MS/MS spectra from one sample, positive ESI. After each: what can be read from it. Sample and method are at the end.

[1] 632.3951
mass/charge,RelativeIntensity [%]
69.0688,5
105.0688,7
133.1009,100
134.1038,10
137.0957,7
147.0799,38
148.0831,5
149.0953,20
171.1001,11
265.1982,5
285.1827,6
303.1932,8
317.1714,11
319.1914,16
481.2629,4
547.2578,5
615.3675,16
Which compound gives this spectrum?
Low-mass fragments fit 133.1009 C10H13+. Candidate ion formulas, none certain: C34H54N3O8+ (90% of fragment height). Elutes at 10.7 min.

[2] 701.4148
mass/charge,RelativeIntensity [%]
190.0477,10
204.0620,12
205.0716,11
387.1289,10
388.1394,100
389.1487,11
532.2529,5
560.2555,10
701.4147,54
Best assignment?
Candidate ion formulas, none certain: C40H58N2NaO7+ (86% of fragment height); C37H57N4O9+ (83% of fragment height). Elutes at 10.7 min.

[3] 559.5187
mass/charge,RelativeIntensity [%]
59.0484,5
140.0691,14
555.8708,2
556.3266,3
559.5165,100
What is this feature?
C34H68N2NaO2+; most likely C34H68N2O2 as [M+Na]+. No structure assigned. Another ion of the same compound would help confirm this. Elutes at 10.8 min.
Assigned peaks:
559.5165 = C34H68N2NaO2+ (precursor)
140.0691 = C7H10NO2+
59.0484 = C3H7O+

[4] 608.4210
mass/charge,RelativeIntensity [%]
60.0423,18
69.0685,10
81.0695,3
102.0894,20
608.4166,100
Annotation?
Tentative composition C36H60NNaO3P+. Another ion of the same compound would help confirm this. Elutes at 10.8 min.

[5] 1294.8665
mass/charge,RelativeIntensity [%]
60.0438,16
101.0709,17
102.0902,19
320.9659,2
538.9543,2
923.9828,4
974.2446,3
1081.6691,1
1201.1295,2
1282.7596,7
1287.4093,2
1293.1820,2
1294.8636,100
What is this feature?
Low-mass fragments fit 101.0709 C4H9N2O+, 60.0438 C2H6NO+. Elutes at 11.0 min.

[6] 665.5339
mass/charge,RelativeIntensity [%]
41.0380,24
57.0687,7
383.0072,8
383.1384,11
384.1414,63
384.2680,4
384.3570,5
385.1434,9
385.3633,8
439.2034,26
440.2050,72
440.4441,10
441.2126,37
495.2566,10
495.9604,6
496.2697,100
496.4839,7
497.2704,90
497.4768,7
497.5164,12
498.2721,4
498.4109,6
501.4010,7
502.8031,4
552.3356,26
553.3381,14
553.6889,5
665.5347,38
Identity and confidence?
Low-mass fragments fit 57.0687 C4H9+, 41.0380 C3H5+. Elutes at 11.1 min.

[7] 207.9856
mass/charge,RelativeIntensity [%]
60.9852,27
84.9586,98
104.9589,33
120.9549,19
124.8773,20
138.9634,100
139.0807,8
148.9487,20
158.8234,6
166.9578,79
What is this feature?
Likely inorganic or metal-containing ion. A better scan would help confirm this. Elutes at 13.5 min.

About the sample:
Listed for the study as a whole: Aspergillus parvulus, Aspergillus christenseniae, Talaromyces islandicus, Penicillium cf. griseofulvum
Instrument: 6545 Q-TOF LC/MS
Study design: Screening of filamentous fungi for production of quinones (toluquinone, terreic acid, anthraquinones) on several agar and liquid media. Extracts of colonies, agar or supernatant were analysed by UHPLC-DAD-QTOF MS to see which strains and media yield the quinones.
Dataset: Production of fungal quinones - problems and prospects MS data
